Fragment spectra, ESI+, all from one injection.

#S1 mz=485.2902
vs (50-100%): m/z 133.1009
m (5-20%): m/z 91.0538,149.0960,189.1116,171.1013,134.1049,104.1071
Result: Likely CCCc1ccc(C2OC(C(O)CO)C3OC(c4ccc(CCC)cc4)OC(CCC)C3O2)cc1 (C29H40O6, [M+H]+). Class: Benzene and substituted derivatives. Observed at 15.0 min.
Peak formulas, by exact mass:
189.1116 = C9H17O4+
171.1013 = C9H15O3+
149.0960 = C10H13O+
133.1009 = C10H13+
91.0538 = C7H7+ benzyl/tropylium
Candidates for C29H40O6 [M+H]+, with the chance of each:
CCCc1ccc(C2OC(C(O)CO)C3OC(c4ccc(CCC)cc4)OC(CCC)C3O2)cc1 0.73
none of these 0.27

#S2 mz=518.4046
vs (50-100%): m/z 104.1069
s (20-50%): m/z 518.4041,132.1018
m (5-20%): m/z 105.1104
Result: Tentatively LDGCC 18:0, CCCCCCCCCCCCCCCCCC(=O)OCC(O)COC(OCC[N+](C)(C)C)C(=O)[O-] or a related isomer (C28H55NO7, [M+H]+). Observed at 15.2 min.
Peak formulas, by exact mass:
518.4041 = precursor
132.1018 = C6H14NO2+
104.1069 = C5H14NO+
Candidates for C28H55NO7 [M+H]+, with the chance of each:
LDGCC 18:0, CCCCCCCCCCCCCCCCCC(=O)OCC(O)COC(OCC[N+](C)(C)C)C(=O)[O-] 0.63
none of these 0.37

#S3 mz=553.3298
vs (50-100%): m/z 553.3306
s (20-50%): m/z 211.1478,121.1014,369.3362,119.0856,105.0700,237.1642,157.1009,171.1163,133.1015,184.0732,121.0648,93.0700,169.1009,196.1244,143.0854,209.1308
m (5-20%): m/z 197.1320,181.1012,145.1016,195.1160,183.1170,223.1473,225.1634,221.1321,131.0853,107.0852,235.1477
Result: Small ions: 171.1163 C13H15+, 169.1009 C13H13+, 157.1009 C12H13+, 145.1016 C11H13+, 143.0854 C11H11+, 133.1015 C10H13+, 131.0853 C10H11+, 121.1014 C9H13+, 121.0648 C8H9O+, 119.0856 C9H11+, 107.0852 C8H11+, 105.0700 C8H9+, 93.0700 C7H9+. Formula candidates: C29H49N2O6S+ (score 0.32, explains 100%). Observed at 15.2 min.

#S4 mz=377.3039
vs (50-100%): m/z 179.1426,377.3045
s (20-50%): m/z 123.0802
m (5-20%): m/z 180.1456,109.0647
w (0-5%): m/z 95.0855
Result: Likely formula C24H40O3 ([M+H]+, ion C24H41O3+). Observed at 15.3 min.
Peak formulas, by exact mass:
377.3045 = precursor
179.1426 = C12H19O+
123.0802 = C8H11O+
109.0647 = C7H9O+
95.0855 = C7H11+
Candidates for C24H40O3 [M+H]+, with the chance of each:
CCCCCc1oc(C=CCCCCCCCCCCC(=O)O)c(C)c1C (in silico) 0.14
none of these 0.86

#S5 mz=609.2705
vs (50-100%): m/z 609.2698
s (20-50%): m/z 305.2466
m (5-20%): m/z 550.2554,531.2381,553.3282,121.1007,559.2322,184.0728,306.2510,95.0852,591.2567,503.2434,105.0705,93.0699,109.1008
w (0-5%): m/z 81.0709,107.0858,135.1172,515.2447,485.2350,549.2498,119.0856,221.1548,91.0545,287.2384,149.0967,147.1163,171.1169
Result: Ion formula probably C35H37N4O6+. Observed at 15.8 min.
Peak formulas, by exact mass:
609.2698 = precursor
559.2322 = C34H31N4O4+
550.2554 = C33H34N4O4+•
549.2498 = C33H33N4O4+
531.2381 = C33H31N4O3+
171.1169 = C13H15+
149.0967 = C10H13O+
147.1163 = C11H15+
135.1172 = C10H15+
121.1007 = C9H13+
119.0856 = C9H11+
109.1008 = C8H13+
107.0858 = C8H11+
105.0705 = C8H9+
95.0852 = C7H11+
93.0699 = C7H9+
91.0545 = C7H7+

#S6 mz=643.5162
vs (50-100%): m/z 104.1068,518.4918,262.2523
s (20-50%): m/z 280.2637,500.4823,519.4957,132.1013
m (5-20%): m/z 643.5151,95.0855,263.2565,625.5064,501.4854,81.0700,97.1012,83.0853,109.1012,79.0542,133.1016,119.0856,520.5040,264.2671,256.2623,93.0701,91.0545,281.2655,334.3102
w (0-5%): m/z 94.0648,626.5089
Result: Tentatively CCCCCCCCCC=CCCC=CC(O)C(COP(=O)(O)CCN)NC(=O)CCCCCCCCCCCCCCC or a related isomer (C36H71N2O5P, [M+H]+). Observed at 15.9 min.
Peak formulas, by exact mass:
643.5151 = precursor
625.5064 = C36H70N2O4P+
518.4918 = C34H64NO2+
500.4823 = C34H62NO+
334.3102 = C22H40NO+
280.2637 = C18H34NO+
262.2523 = C18H32N+
256.2623 = C16H34NO+
133.1016 = C10H13+
132.1013 = C6H14NO2+
119.0856 = C9H11+
109.1012 = C8H13+
104.1068 = C5H14NO+
97.1012 = C7H13+
95.0855 = C7H11+
94.0648 = C6H8N+
93.0701 = C7H9+
91.0545 = C7H7+
83.0853 = C6H11+
81.0700 = C6H9+
79.0542 = C6H7+
Candidates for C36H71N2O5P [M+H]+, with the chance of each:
CCCCCCCCCC=CCCC=CC(O)C(COP(=O)(O)CCN)NC(=O)CCCCCCCCCCCCCCC 0.65
none of these 0.35

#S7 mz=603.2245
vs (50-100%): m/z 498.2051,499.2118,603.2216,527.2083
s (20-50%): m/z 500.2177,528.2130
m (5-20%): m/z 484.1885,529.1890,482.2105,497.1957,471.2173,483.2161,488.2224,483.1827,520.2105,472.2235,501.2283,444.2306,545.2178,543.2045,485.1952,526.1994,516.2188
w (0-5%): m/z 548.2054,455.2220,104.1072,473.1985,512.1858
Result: Ion formula probably C35H31N4O6+. Observed at 16.1 min.
Peak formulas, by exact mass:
603.2216 = precursor
548.2054 = C34H30NO6+
545.2178 = C33H29N4O4+
543.2045 = C33H27N4O4+
529.1890 = C32H25N4O4+
527.2083 = C33H27N4O3+
516.2188 = C34H30NO4+
512.1858 = C34H26NO4+
501.2283 = C32H29N4O2+
498.2051 = C34H28NO3+
488.2224 = C33H30NO3+
482.2105 = C34H28NO2+
104.1072 = C5H14NO+
Candidates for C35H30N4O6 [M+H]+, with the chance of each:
C=CC1=C(C)C2=NC1=CC1=C(C)C3=C(O)C(O)(C(=O)OC)C(=C4N=C(C=c5[nH]c(c(C=C)c5C)=C2)C(C)=C4C=CC(=O)O)C3=N1 0.46
none of these 0.54

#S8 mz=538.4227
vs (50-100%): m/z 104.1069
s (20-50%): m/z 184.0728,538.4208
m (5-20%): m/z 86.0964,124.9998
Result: Likely formula C28H60NO6P ([M+H]+, ion C28H61NO6P+). Class: Glycerophospholipids. Observed at 16.2 min.
Peak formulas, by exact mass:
538.4208 = precursor
124.9998 = C2H6O4P+
104.1069 = C5H14NO+
86.0964 = C5H12N+

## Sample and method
Organism or sample type: Orbicella faveolata
MS platform: impact II
Preparation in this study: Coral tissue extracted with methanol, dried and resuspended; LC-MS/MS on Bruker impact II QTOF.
Run details: treatment: amoxicillin; time: Winter; health: SCTLD present; setting: Sand; material: coral tissue extract
Study: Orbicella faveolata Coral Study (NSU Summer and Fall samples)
